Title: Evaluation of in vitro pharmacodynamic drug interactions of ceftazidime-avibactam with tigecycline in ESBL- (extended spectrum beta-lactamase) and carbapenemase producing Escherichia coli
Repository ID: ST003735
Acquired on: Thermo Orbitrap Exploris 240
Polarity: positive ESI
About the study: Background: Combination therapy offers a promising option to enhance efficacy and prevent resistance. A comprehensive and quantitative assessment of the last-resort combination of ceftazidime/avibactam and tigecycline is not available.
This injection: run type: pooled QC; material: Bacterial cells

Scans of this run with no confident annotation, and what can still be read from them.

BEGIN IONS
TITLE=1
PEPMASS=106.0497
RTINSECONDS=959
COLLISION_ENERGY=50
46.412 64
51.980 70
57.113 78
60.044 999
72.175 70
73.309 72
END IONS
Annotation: Ion C3H8NO3+, likely [M+H]+ of C3H7NO3; structure open. A better scan would help confirm this. (p = 0.80).
Candidates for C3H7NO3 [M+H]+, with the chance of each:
  SERINE, NC(CO)C(=O)O (0.14)
  1-amino-1,3-dihydroxypropan-2-one, NC(O)C(=O)CO (0.05)
  other (0.81)
Peak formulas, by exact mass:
  60.044 C2H6NO+ loss of CH2O2

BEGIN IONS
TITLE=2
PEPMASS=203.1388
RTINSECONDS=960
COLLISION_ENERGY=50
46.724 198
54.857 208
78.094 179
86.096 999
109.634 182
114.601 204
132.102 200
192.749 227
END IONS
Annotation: Ion C9H19N2O3+, likely [M+H]+ of C9H18N2O3; structure open. Class: Carboxylic acids and derivatives. (p = 0.76).
Candidates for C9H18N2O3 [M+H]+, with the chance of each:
  Ala-Leu, CC(C)CC(NC(=O)C(C)N)C(=O)O (0.37)
  Leu-ala, CC(C)CC(N)C(=O)NC(C)C(=O)O (0.06)
  Ala-Ile, CCC(C)C(NC(=O)C(C)N)C(=O)O (0.06)
  other (0.51)
Peak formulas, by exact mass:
  86.096 C5H12N+
  132.102 C6H14NO2+ loss of C3H5NO

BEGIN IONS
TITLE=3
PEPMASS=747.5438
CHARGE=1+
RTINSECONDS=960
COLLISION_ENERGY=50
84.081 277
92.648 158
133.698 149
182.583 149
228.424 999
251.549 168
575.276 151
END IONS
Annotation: Composition C34H71N10O8+; not identified further. This ion alone may not settle the call. Much of the strong signal is not assigned to this ion.

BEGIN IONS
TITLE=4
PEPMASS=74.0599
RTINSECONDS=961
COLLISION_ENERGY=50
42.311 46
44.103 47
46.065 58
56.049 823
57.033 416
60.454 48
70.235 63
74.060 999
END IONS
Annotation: Ion C3H8NO+, likely [M+H]+ of C3H7NO; structure open. (p = 0.89).
Candidates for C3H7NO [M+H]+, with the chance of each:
  Aminoacetone, CC(=O)CN (0.39)
  Propanamide, CCC(N)=O (0.09)
  2-aminoprop-2-en-1-ol, C=C(N)CO (0.03)
  other (0.49)
Peak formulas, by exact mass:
  46.065 C2H8N+ loss of CO
  56.049 C3H6N+ loss of H2O
  57.033 C3H5O+ loss of NH3
  74.060 C3H8NO+ precursor

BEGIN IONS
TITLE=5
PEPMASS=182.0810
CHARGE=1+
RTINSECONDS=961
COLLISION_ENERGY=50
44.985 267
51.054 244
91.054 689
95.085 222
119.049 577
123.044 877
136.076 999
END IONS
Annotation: Likely Tyrosine, NC(Cc1ccc(O)cc1)C(=O)O (C9H11NO3, [M+H]+). (p = 0.89).
Candidates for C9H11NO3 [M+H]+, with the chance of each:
  Tyrosine, NC(Cc1ccc(O)cc1)C(=O)O (0.89)
  other (0.11)
Peak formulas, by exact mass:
  91.054 C7H7+ benzyl/tropylium
  95.085 C7H11+ loss of C2HNO3
  119.049 C8H7O+ loss of CH5NO2
  123.044 C7H7O2+ loss of C2H5NO
  136.076 C8H10NO+ tyrosine immonium

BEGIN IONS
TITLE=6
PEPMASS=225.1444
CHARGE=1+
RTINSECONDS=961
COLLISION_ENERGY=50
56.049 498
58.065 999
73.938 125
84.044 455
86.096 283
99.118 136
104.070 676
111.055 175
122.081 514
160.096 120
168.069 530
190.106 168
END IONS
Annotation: Precursor loses H2O + NH3 to 190.106. Small ions: 122.081 C4H12NO3+, 104.070 C4H10NO2+, 86.096 C5H12N+, 58.065 C3H8N+.

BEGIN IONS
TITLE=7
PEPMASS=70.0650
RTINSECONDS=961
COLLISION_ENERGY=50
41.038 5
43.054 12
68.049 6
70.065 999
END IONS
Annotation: Composition C4H8N+; not identified further. (p = 0.99).
Peak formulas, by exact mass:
  41.038 C3H5+ loss of CH3N
  43.054 C3H7+ loss of HCN
  70.065 C4H8N+ precursor

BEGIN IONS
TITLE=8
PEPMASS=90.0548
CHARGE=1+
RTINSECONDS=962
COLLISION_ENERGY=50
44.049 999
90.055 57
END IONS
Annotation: [M+H]+ of C3H7NO2; best candidate, uncertain: Alanine, CC(N)C(=O)O. Class: Carboxylic acids and derivatives. (p = 0.51).
Candidates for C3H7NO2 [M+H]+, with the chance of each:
  Alanine, CC(N)C(=O)O (0.51)
  Sarcosine, CNCC(=O)O (0.13)
  other (0.36)
Peak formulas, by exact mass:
  44.049 C2H6N+ loss of CH2O2
  90.055 C3H8NO2+ precursor

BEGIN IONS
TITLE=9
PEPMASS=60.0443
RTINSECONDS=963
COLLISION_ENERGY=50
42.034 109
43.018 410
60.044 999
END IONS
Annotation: [M+H]+ of C2H5NO; a weak lead is Acetamide, CC(N)=O or something close to it. (p = 0.52).
Candidates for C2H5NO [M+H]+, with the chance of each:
  Acetamide, CC(N)=O (0.48)
  other (0.52)
Peak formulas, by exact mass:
  42.034 C2H4N+ loss of H2O
  43.018 C2H3O+ loss of NH3
  60.044 C2H6NO+ precursor

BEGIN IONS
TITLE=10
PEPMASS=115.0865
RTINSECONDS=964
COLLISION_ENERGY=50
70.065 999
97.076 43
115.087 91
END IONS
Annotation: Composition C5H11N2O+; not identified further. (p = 1.00).
Candidates, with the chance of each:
  3-aminopiperidin-2-one, NC1CCCNC1=O as [M+H]+ (0.27)
  Ornithine, NCCCC(N)C(=O)O as [M+H-H2O]+ (0.27)
  prolinamide, NC(=O)C1CCCN1 as [M+H]+ (0.07)
  other (0.39)
Peak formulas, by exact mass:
  70.065 C4H8N+ loss of CH3NO
  97.076 C5H9N2+ loss of H2O
  115.087 C5H11N2O+ precursor

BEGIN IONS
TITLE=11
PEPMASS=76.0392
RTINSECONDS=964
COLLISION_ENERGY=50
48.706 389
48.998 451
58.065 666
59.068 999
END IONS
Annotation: Ion formula probably C2H6NO2+. Much of the strong signal is not assigned to this ion.

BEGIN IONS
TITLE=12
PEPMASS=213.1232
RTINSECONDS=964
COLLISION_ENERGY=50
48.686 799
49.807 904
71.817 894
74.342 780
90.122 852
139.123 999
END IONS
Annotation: Composition C10H17N2O3+; not identified further. A better scan would help confirm this. Much of the strong signal is not assigned to this ion.

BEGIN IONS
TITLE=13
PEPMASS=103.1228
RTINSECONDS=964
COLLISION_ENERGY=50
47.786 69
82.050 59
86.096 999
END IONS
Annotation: Ion C5H15N2+, likely [M+H]+ of C5H14N2; structure open. A better scan would help confirm this. (p = 0.87).
Candidates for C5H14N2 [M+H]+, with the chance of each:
  Dimethylaminopropylamine, CN(C)CCCN (0.30)
  Cadaverine, NCCCCCN (0.11)
  N-Isopropylethylenediamine, CC(C)NCCN (0.07)
  other (0.52)
Peak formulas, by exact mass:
  86.096 C5H12N+ loss of NH3

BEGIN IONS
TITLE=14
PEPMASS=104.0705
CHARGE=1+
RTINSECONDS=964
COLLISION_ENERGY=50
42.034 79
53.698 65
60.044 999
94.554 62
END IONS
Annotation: Composition C4H10NO2+; not identified further. (p = 0.99).
Peak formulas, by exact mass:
  42.034 C2H4N+ loss of C2H6O2
  60.044 C2H6NO+ loss of C2H4O

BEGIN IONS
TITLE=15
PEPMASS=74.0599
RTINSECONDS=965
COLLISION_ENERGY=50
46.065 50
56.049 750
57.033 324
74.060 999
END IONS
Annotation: Ion C3H8NO+, likely [M+H]+ of C3H7NO; structure open. (p = 0.89).
Candidates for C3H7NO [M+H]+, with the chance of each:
  Aminoacetone, CC(=O)CN (0.39)
  Propanamide, CCC(N)=O (0.09)
  2-aminoprop-2-en-1-ol, C=C(N)CO (0.03)
  other (0.49)
Peak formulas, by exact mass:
  46.065 C2H8N+ loss of CO
  56.049 C3H6N+ loss of H2O
  57.033 C3H5O+ loss of NH3
  74.060 C3H8NO+ precursor

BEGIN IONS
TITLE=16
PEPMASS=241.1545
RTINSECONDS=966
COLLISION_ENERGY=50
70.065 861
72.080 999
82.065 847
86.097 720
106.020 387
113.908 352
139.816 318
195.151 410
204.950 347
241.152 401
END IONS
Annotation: Ion C12H21N2O3+, likely [M+H]+ of C12H20N2O3; structure open. (p = 0.82).
Peak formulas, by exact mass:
  70.065 C4H8N+
  72.080 C4H10N+
  82.065 C5H8N+
  86.097 C5H12N+
  241.152 C12H21N2O3+ precursor

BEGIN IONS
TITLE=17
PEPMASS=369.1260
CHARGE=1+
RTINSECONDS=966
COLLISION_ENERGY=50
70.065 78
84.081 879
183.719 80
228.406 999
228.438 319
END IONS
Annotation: Ion formula probably C12H25N4O5S2+. A better scan would help confirm this. Much of the strong signal is not assigned to this ion.

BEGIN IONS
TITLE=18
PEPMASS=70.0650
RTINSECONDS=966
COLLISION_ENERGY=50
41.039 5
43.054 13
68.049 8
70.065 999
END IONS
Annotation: Composition C4H8N+; not identified further. Possibly formed in the source. (p = 0.99).
Peak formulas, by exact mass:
  41.039 C3H5+ loss of CH3N
  43.054 C3H7+ loss of HCN
  70.065 C4H8N+ precursor

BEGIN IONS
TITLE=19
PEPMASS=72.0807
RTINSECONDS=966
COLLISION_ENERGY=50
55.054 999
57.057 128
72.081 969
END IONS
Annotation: Composition C4H10N+; not identified further. Possibly formed in the source. (p = 1.00).
Peak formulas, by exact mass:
  55.054 C4H7+ loss of NH3
  72.081 C4H10N+ precursor
